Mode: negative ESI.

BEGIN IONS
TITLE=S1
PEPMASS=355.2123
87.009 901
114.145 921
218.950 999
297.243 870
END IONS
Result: Tentative composition C19H31O6-. Another ion of the same compound would help confirm this. The spectrum may be mixed. Retention 685 s. CE 30.

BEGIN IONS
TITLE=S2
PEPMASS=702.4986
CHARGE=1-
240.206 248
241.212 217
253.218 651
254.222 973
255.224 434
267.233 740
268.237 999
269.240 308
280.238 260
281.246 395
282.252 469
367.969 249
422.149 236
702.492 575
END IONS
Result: Tentative composition C38H71NO8P-. The selected precursor is its M+2 isotope peak. Retention 646 s. CE 30.

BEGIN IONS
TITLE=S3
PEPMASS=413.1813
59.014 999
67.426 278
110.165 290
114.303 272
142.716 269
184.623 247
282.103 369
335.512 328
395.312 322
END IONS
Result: Tentative composition C20H29O9-. Some main peaks are unassigned, so the spectrum may be mixed. The spectrum may be mixed. Retention 648 s. CE 30.

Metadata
Acquired on: Thermo Orbitrap ID-X Tribrid
Method: negative mode lipidomics, C18
Run type: pooled QC
Run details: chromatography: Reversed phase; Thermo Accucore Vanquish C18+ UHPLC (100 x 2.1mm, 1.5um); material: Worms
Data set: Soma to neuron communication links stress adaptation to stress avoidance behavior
